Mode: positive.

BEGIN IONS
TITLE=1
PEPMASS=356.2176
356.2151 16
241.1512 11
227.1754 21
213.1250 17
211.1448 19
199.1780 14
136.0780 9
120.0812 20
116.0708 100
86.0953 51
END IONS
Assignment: Ion formula probably C17H30N3O5+. This scan alone may not settle the call. (p = 0.82). Elutes at 3.1 min.
Peaks: 116.0708 C5H10NO2+; 120.0812 C8H10N+; 211.1448 C11H19N2O2+; 227.1754 C12H23N2O2+; 356.2151 precursor

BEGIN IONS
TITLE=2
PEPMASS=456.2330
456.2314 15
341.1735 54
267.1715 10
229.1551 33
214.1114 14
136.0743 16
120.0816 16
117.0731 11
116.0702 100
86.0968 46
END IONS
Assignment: Fragments with one fitting formula: 116.0702 C5H10NO2+, 86.0968 C5H12N+. Formula: undetermined. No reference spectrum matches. Elutes at 3.6 min.

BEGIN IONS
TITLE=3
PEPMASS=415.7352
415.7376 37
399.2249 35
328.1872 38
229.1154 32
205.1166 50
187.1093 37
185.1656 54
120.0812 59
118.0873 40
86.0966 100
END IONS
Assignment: Fragments with one fitting formula: 120.0812 C8H10N+, 86.0966 C5H12N+. Formula: undetermined. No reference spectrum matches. Elutes at 3.2 min.

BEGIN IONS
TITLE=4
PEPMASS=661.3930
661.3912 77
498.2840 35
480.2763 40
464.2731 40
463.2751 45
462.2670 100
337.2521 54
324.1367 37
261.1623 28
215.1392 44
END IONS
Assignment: Ion C33H53N6O8+, likely [M+H]+ of C33H52N6O8; structure open. Class: Polypeptides. This scan alone may not settle the call. (p = 0.85). Elutes at 3.5 min.
Possible structures for C33H52N6O8 [M+H]+ (probability): CC(C)CC(NC(=O)C(N)Cc1ccccc1)C(=O)NC(C(=O)NC(CO)C(=O)N1CCCC1C(=O)NC(C(=O)O)C(C)C)C(C)C (in silico) 7%; CCC(C)C(NC(=O)C(N)Cc1ccccc1)C(=O)NC(C(=O)NC(CO)C(=O)N1CCCC1C(=O)NC(C(=O)O)C(C)C)C(C)C (in silico) 4%; something else 89%
Peaks: 215.1392 C10H19N2O3+; 337.2521 C24H33O+; 463.2751 C20H39N4O8+; 464.2731 C22H36N6O5+•; 661.3912 precursor

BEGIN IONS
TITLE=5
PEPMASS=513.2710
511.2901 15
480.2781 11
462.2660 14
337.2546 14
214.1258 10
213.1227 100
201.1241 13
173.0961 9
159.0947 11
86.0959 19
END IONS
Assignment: Formula: undetermined. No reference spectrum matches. Elutes at 3.5 min.

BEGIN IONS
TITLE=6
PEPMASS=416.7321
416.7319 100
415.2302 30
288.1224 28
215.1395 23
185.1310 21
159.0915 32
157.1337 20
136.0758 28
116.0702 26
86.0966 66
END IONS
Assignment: Fragments with one fitting formula: 159.0915 C10H11N2+, 157.1337 C8H17N2O+, 136.0758 C8H10NO+, 116.0702 C5H10NO2+, 86.0966 C5H12N+. Formula: undetermined. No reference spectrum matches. Elutes at 3.1 min.

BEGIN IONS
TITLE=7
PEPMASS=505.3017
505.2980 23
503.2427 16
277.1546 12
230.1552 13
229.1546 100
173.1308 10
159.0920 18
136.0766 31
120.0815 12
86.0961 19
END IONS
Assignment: Ion formula probably C26H41N4O6+. (p = 0.53). Elutes at 3.6 min.
Peaks: 86.0961 C5H12N+; 120.0815 C8H10N+; 136.0766 C8H10NO+; 159.0920 C10H11N2+; 229.1546 C11H21N2O3+; 277.1546 C15H21N2O3+; 505.2980 precursor

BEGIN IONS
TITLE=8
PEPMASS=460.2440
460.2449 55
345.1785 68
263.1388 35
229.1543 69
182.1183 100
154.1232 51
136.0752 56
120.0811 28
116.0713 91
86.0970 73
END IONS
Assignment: Ion formula probably C24H34N3O6+. This ion alone may not settle the call. (p = 0.64). Elutes at 3.5 min.
Peaks: 86.0970 C5H12N+; 116.0713 C5H10NO2+; 120.0811 C8H10N+; 136.0752 C8H10NO+; 154.1232 C9H16NO+; 182.1183 C10H16NO2+; 229.1543 C11H21N2O3+; 263.1388 C14H19N2O3+; 460.2449 precursor

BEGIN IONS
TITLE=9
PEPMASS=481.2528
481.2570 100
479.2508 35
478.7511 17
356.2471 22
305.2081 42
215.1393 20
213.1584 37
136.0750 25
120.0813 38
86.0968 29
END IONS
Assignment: Fragments with one fitting formula: 86.0968 C5H12N+. Formula: undetermined. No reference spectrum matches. Elutes at 3.2 min.

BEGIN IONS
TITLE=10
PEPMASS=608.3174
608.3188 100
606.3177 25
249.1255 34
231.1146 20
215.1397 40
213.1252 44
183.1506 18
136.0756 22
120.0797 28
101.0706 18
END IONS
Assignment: Fragments with one fitting formula: 136.0756 C8H10NO+, 101.0706 C4H9N2O+. Formula: undetermined. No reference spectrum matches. Elutes at 3.1 min.

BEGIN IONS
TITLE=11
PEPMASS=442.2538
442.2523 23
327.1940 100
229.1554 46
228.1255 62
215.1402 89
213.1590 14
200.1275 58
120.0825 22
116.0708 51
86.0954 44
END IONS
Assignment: Tentatively COC(=O)CCC(=O)NC(CC(C)C)C(=O)NC(C(=O)N1CCCC1C(=O)O)C(C)C or a related isomer (C21H35N3O7, [M+H]+). (p = 0.51). Elutes at 3.2 min.
Possible structures for C21H35N3O7 [M+H]+ (probability): COC(=O)CCC(=O)NC(CC(C)C)C(=O)NC(C(=O)N1CCCC1C(=O)O)C(C)C 11%; CC(C)CC(NC(=O)CCCC(=O)O)C(=O)NC(C(=O)N1CCCC1C(=O)O)C(C)C (in silico) 3%; something else 86%
Peaks: 116.0708 C5H10NO2+; 200.1275 C10H18NO3+; 213.1590 C11H21N2O2+; 228.1255 C14H16N2O+•; 229.1554 C11H21N2O3+; 327.1940 C19H25N3O2+•; 442.2523 precursor

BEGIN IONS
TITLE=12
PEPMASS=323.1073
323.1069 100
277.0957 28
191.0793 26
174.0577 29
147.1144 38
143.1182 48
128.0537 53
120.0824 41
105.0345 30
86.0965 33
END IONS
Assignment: Fragments with one fitting formula: 143.1182 C7H15N2O+, 86.0965 C5H12N+. Formula: undetermined. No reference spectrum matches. Elutes at 3.6 min.

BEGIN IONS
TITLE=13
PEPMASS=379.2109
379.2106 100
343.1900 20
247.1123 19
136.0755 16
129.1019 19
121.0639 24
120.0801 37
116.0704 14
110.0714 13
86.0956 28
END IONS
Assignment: Mass differences fit 2 H2O to 343.1900. Fragments with one fitting formula: 136.0755 C8H10NO+, 129.1019 C6H13N2O+, 116.0704 C5H10NO2+, 110.0714 C5H8N3+. Formula: undetermined. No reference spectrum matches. Elutes at 3.2 min.

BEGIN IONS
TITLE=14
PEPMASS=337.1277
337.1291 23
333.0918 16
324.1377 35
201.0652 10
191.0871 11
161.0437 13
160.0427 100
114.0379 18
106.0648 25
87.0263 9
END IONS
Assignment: Fragments with one fitting formula: 106.0648 C7H8N+. Formula: undetermined. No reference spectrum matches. Elutes at 3.6 min.

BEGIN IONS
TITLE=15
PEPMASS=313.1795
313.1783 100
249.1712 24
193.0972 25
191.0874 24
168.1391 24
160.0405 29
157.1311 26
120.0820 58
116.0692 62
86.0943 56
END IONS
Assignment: Formula: undetermined. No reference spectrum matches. Elutes at 3.3 min.

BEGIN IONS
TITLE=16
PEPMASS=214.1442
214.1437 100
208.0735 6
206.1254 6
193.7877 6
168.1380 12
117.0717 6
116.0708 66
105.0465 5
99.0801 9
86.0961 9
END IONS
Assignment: Ion C11H20NO3+, likely [M+H]+ of C11H19NO3; structure open. Class: Carboxylic acids and derivatives. (p = 0.80). Elutes at 3.5 min.
Peaks: 86.0961 C5H12N+; 99.0801 C6H11O+; 116.0708 C5H10NO2+ loss of C6H10O; 168.1380 C10H18NO+ loss of CH2O2; 214.1437 precursor

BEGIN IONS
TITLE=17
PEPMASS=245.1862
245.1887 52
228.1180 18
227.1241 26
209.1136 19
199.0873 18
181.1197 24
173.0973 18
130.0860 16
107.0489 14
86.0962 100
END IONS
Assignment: Fragments with one fitting formula: 130.0860 C6H12NO2+, 86.0962 C5H12N+. Tentative formulas, best first: C12H25N2O3+, score 0.45. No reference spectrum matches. Elutes at 3.2 min.

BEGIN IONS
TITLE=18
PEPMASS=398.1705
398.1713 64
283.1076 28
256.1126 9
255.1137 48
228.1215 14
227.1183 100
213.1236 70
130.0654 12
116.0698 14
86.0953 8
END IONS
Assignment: Ion C21H24N3O5+, likely [M+H]+ of C21H23N3O5; structure open. (p = 0.82). Elutes at 3.3 min.
Possible structures for C21H23N3O5 [M+H]+ (probability): O=C(Cc1c[nH]c2ccccc12)C(=O)N1CCCC1C(=O)N1CCCC1C(=O)O (in silico) 21%; something else 79%
Peaks: 116.0698 C5H10NO2+; 130.0654 C9H8N+; 213.1236 C10H17N2O3+; 227.1183 C14H15N2O+; 255.1137 C15H15N2O2+; 256.1126 C19H14N+; 283.1076 C16H15N2O3+; 398.1713 precursor

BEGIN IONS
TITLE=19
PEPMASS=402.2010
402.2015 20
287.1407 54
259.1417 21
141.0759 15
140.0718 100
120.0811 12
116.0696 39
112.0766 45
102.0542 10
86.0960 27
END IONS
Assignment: Ion formula probably C21H28N3O5+. This scan alone may not settle the call. Elutes at 3.3 min.

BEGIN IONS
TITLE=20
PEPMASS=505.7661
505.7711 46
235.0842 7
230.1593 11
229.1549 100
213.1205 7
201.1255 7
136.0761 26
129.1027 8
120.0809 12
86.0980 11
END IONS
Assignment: Fragments with one fitting formula: 136.0761 C8H10NO+, 129.1027 C6H13N2O+, 120.0809 C8H10N+. Formula: undetermined. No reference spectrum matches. Elutes at 3.2 min.

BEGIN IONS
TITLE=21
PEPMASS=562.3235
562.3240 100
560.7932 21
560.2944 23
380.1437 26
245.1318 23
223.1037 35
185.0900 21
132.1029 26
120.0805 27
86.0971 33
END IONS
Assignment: Composition C28H44N5O7+; not identified further. This scan alone may not settle the call. Elutes at 3.6 min.

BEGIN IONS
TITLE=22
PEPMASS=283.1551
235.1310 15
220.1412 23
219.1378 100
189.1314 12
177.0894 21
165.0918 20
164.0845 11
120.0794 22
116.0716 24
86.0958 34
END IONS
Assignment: Formula: undetermined. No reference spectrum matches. Elutes at 3.2 min.

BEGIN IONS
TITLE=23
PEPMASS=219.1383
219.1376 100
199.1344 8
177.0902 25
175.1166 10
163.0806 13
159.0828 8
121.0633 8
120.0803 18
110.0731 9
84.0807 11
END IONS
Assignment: Fragments with one fitting formula: 84.0807 C5H10N+. Formula: undetermined. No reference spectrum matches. Elutes at 3.2 min.

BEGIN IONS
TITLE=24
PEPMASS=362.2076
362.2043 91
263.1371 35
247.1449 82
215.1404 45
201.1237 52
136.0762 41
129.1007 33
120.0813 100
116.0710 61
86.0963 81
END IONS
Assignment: Fragments with one fitting formula: 136.0762 C8H10NO+, 116.0710 C5H10NO2+, 86.0963 C5H12N+. Formula: undetermined. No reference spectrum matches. Elutes at 3.2 min.

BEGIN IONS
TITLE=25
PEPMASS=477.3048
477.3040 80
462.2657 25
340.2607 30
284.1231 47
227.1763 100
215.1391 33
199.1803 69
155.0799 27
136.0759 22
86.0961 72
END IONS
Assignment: Fragments with one fitting formula: 136.0759 C8H10NO+, 86.0961 C5H12N+. Formula: undetermined. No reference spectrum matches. Elutes at 3.5 min.

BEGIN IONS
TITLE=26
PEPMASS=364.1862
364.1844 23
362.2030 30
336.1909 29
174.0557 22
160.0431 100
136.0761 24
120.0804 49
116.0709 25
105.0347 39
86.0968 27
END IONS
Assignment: Ion formula probably C18H26N3O5+. This scan alone may not settle the call. Elutes at 3.3 min.

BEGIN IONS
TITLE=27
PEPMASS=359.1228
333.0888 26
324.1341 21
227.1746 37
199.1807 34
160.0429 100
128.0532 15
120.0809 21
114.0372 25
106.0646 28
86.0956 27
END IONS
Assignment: Fragments with one fitting formula: 120.0809 C8H10N+. Formula: undetermined. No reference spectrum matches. Elutes at 3.4 min.

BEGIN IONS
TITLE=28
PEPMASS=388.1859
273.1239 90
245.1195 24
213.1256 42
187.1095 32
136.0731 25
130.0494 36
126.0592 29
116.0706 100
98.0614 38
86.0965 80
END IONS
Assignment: Ion C20H26N3O5+, likely [M+H]+ of C20H25N3O5; structure open. This scan alone may not settle the call. (p = 0.87). Elutes at 3.4 min.
Possible structures for C20H25N3O5 [M+H]+ (probability): O=CN1CCCC1C(=O)NC(Cc1ccccc1)C(=O)N1CCCC1C(=O)O (in silico) 16%; something else 84%
Peaks: 86.0965 C5H12N+; 116.0706 C5H10NO2+; 130.0494 C5H8NO3+; 187.1095 C11H13N3+•; 213.1256 C13H15N3+•; 245.1195 C18H15N+•; 273.1239 C15H17N2O3+

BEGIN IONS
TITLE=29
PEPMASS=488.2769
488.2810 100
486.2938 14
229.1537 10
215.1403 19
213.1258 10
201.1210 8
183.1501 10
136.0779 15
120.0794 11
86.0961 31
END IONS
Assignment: Fragments with one fitting formula: 86.0961 C5H12N+. Formula: undetermined. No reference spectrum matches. Elutes at 3.1 min.

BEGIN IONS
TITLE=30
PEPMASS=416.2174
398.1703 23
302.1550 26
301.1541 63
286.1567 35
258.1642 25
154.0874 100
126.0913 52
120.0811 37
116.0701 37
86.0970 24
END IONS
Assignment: Ion C22H30N3O5+, likely [M+H]+ of C22H29N3O5; structure open. (p = 0.87). Elutes at 3.7 min.
Possible structures for C22H29N3O5 [M+H]+ (probability): CCC(=O)N1CCCC1C(=O)NC(Cc1ccccc1)C(=O)N1CCCC1C(=O)O (in silico) 12%; something else 88%
Peaks: 86.0970 C5H12N+; 116.0701 C5H10NO2+; 120.0811 C8H10N+; 126.0913 C7H12NO+; 286.1567 C18H22O3+•; 301.1541 C17H21N2O3+

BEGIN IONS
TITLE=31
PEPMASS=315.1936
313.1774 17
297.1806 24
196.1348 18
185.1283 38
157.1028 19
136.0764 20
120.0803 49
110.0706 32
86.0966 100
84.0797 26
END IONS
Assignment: Fragments with one fitting formula: 86.0966 C5H12N+. Formula: undetermined. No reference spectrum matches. Elutes at 3.1 min.

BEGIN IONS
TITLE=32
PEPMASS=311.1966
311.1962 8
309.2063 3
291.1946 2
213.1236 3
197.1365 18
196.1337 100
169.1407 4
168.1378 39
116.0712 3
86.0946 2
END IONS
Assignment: Ion C16H27N2O4+, likely [M+H]+ of C16H26N2O4; structure open. (p = 0.81). Elutes at 3.4 min.
Possible structures for C16H26N2O4 [M+H]+ (probability): CC(C)(C)CC(=O)N1CCCC1C(=O)N1CCC(C(=O)O)C1 13%; CCCCCC(=O)N1CCCC1C(=O)N1CCCC1C(=O)O (in silico) 6%; something else 81%
Peaks: 168.1378 C10H18NO+; 196.1337 C11H18NO2+; 311.1962 precursor

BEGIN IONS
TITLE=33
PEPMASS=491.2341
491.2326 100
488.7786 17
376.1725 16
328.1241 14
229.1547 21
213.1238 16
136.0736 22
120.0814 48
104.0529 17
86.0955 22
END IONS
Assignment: Formula: undetermined. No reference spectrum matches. Elutes at 3.5 min.

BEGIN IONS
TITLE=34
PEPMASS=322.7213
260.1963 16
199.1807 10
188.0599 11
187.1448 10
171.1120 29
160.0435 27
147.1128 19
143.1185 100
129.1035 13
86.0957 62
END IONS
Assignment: Formula: undetermined. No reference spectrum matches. Elutes at 3.2 min.

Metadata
Organism: Mus musculus
Acquired on: maXis
Preparation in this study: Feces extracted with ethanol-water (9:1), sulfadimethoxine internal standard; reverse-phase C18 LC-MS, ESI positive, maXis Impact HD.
Run details: strain: C57Bl/6; material: feces; treatment: high-fat diet; time: 11 months; method: reverse phase C18, ESI positive, maXis Impact HD; health: NASH, obesity, HCC, ABX; extract: ethanol-water (9:1); antibiotics: ampicillin, vancomycin, neomycin, metronidazole
Dataset: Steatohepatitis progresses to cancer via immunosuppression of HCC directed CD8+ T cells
